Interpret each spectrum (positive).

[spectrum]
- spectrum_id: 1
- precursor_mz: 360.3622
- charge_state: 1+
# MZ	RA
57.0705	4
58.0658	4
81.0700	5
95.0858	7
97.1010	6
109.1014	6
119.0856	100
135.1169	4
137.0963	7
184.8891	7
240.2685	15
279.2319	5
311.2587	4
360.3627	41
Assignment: Tentatively (4-ethylphenyl)methyl-dimethyl-tetradecylazanium, CCCCCCCCCCCCCC[N+](C)(C)Cc1ccc(CC)cc1 or a related isomer (C25H46N, [M]+). Class: Benzene and substituted derivatives. RT = 5.3 min.
Peaks:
- 58.0658 C3H8N+
- 81.0700 C6H9+
- 95.0858 C7H11+
- 97.1010 C7H13+
- 109.1014 C8H13+
- 119.0856 C9H11+
- 135.1169 C10H15+
- 240.2685 C16H34N+ (C9H12 lost)
- 360.3627 C25H46N+ (precursor)
Structure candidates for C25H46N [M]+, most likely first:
- 0.56 (4-ethylphenyl)methyl-dimethyl-tetradecylazanium, CCCCCCCCCCCCCC[N+](C)(C)Cc1ccc(CC)cc1
- 0.44 not listed

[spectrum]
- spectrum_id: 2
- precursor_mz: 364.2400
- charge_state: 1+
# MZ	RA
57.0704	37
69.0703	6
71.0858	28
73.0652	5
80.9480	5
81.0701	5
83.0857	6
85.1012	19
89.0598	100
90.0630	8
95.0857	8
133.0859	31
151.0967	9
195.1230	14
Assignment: Fragments with one fitting formula: 95.0857 C7H11+, 89.0598 C4H9O2+, 85.1012 C6H13+, 83.0857 C6H11+, 81.0701 C6H9+, 73.0652 C4H9O+, 71.0858 C5H11+, 69.0703 C5H9+, 57.0704 C4H9+. RT = 4.9 min

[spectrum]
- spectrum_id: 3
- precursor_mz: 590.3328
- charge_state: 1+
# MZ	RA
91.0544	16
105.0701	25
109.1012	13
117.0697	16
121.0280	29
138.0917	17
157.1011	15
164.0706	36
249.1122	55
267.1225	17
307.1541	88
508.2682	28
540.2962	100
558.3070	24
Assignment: Neutral losses: CH4O to 558.3070. Fragments with one fitting formula: 157.1011 C12H13+, 138.0917 C8H12NO+, 117.0697 C9H9+, 109.1012 C8H13+, 105.0701 C8H9+, 91.0544 C7H7+. Tentative formulas, best first: C32H48NO9+ (100% of fragment height). RT = 4.1 min

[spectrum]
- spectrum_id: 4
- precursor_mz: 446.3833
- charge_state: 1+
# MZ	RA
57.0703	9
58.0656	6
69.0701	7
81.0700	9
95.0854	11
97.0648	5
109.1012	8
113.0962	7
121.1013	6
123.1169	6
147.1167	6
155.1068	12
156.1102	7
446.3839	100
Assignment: Tentative formulas, best first: C25H52NO5+ (91% of fragment height). Under C25H52NO5+: peaks explained: 155.1068 C9H15O2+, 147.1167 C11H15+, 123.1169 C9H15+, 121.1013 C9H13+, 113.0962 C7H13O+, 109.1012 C8H13+, 97.0648 C6H9O+, 95.0854 C7H11+, 81.0700 C6H9+, 69.0701 C5H9+, 57.0703 C4H9+. RT = 4.5 min

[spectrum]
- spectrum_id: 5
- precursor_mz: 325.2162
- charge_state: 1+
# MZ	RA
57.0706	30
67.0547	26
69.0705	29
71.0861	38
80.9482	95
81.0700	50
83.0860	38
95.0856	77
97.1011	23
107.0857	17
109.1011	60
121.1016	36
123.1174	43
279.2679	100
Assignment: Tentative composition C22H29O2+. RT = 5.3 min.
Peaks:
- 57.0706 C4H9+
- 67.0547 C5H7+
- 69.0705 C5H9+
- 71.0861 C5H11+
- 81.0700 C6H9+
- 83.0860 C6H11+
- 95.0856 C7H11+
- 97.1011 C7H13+
- 107.0857 C8H11+
- 109.1011 C8H13+
- 121.1016 C9H13+
- 123.1174 C9H15+

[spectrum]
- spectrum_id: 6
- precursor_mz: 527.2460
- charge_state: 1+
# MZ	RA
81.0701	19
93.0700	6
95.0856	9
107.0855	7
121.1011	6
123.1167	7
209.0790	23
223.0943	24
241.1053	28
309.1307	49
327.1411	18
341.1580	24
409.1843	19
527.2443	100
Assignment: C24H40NaO11+; most likely C24H40O11 as [M+Na]+. No structure assigned. A better scan would help confirm this. RT = 3.8 min.
Peaks:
- 81.0701 C6H9+
- 93.0700 C7H9+
- 95.0856 C7H11+
- 107.0855 C8H11+
- 121.1011 C9H13+
- 123.1167 C9H15+
- 209.0790 C9H14NaO4+
- 223.0943 C10H16NaO4+
- 241.1053 C10H18NaO5+
- 309.1307 C14H22NaO6+
- 327.1411 C14H24NaO7+
- 527.2443 C24H40NaO11+ (precursor)

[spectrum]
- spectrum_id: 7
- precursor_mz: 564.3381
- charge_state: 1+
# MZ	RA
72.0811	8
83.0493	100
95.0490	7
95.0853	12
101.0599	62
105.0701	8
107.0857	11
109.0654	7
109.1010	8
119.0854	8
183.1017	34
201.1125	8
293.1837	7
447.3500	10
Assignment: Tentative composition C27H50NO11+. RT = 3.9 min.
Peaks:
- 83.0493 C5H7O+
- 95.0490 C6H7O+
- 95.0853 C7H11+
- 101.0599 C5H9O2+
- 105.0701 C8H9+
- 107.0857 C8H11+
- 109.0654 C7H9O+
- 109.1010 C8H13+
- 119.0854 C9H11+
- 183.1017 C10H15O3+
- 201.1125 C10H17O4+

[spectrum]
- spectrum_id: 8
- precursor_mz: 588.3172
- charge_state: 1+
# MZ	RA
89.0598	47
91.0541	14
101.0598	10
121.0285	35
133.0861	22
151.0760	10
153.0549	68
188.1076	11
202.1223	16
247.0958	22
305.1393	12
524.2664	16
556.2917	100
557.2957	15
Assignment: Neutral losses: CH4O to 556.2917. Fragments with one fitting formula: 91.0541 C7H7+, 89.0598 C4H9O2+. Tentative formulas, best first: C32H46NO9+ (100% of fragment height). RT = 4.6 min

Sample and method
Source given for the study: environmental samples
Instrument: Q Exactive
Study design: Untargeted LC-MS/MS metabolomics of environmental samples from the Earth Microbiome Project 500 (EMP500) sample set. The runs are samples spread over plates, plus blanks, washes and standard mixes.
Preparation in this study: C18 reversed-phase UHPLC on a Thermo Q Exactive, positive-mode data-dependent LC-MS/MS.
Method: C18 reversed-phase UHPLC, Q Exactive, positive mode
Title: EMP 500 Metabolomics
Keywords: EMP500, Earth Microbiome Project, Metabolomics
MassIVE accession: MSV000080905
